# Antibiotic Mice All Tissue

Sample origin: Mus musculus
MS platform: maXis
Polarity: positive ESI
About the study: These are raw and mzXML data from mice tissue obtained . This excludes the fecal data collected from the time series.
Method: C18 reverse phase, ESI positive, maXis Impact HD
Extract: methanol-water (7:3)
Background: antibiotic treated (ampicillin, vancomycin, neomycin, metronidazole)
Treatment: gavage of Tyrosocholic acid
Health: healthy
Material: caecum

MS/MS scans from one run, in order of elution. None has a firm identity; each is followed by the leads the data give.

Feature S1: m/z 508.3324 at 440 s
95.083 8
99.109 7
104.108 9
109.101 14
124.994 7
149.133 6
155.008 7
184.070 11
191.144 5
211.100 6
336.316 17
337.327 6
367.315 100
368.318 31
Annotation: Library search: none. No formula scored well. Losses from the precursor: C2H8NO4P to 367.315. By mass alone: 109.101 C8H13+.

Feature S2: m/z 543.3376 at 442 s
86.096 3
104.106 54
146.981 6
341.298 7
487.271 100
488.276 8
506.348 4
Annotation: Ion formula probably C24H52N2O9P+. Much of the strong signal is not assigned to this ion.

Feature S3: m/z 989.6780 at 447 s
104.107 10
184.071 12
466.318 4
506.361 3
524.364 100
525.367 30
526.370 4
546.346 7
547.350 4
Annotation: Ion formula probably C50H103O14P2+. This ion alone may not settle the call. Much of the strong signal is not assigned to this ion.

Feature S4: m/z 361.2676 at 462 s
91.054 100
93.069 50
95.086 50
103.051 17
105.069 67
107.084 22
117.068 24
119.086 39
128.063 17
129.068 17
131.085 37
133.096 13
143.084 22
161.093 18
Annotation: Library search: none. Tentative formulas, best first: C18H37N2O5+ (score 0.11, explains 81%). By mass alone: 133.096 C5H13N2O2+, 119.086 C9H11+, 95.086 C7H11+, 91.054 C7H7+. Commonly read as 91.054 (benzyl or tropylium), though other structures fit.

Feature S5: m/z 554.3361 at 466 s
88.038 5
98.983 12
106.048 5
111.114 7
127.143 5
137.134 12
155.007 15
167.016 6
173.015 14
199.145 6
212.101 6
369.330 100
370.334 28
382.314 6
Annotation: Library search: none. No formula scored well. By mass alone: 106.048 C3H8NO3+, 88.038 C3H6NO2+.

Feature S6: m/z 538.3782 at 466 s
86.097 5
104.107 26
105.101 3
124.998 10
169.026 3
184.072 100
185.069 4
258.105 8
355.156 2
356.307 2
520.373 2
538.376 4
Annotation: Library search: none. No formula scored well. By mass alone: 104.107 C5H14NO+, 86.097 C5H12N+. Commonly read as 104.107 (choline), though other structures fit.

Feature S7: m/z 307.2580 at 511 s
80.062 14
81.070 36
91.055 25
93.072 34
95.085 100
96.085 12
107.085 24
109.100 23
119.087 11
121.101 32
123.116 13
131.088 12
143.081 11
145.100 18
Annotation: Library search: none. No formula scored well. By mass alone: 107.085 C8H11+, 95.085 C7H11+, 81.070 C6H9+.

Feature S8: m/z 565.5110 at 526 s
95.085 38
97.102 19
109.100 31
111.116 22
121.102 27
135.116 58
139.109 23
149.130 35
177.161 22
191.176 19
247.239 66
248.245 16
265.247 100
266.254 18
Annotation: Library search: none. No formula scored well. By mass alone: 135.116 C10H15+, 121.102 C9H13+, 111.116 C8H15+, 97.102 C7H13+, 95.085 C7H11+.

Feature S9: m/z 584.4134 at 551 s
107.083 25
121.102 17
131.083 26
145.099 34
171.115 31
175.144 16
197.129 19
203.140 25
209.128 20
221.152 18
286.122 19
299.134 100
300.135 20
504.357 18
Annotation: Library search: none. No formula scored well. By mass alone: 121.102 C9H13+.

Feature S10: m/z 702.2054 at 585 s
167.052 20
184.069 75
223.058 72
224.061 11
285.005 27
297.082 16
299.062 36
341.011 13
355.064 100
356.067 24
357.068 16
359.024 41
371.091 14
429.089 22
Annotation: Reads as siloxane background ion.

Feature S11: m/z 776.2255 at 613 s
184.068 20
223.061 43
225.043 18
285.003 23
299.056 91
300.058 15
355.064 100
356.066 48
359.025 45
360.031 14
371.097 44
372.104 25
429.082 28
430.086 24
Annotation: Reads as siloxane background ion.

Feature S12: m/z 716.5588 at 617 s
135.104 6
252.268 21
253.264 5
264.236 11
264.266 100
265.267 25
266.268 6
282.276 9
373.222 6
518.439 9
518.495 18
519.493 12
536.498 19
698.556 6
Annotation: A weak lead: HexCer 34:1;O3, C40H77NO9, [M+H]+. Much of the strong signal is not assigned to this ion.

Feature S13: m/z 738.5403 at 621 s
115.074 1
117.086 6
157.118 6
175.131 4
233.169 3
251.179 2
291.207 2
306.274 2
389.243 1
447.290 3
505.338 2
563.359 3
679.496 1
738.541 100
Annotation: Ion formula probably C42H77NO7P+. This scan alone may not settle the call.

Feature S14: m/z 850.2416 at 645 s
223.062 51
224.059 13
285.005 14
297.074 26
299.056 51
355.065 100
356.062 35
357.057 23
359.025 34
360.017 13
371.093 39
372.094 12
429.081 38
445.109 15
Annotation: Reads as siloxane background ion. This scan alone may not settle the call.

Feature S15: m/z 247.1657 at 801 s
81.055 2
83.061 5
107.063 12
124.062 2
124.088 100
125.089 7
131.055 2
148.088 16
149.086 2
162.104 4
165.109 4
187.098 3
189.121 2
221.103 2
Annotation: Ion formula C12H19N6+; adduct and structure open. This scan alone may not settle the call.

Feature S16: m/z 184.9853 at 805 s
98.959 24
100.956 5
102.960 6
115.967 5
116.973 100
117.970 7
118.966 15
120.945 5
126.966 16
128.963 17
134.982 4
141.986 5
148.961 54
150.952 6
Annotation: Reads as inorganic or metal-containing ion.
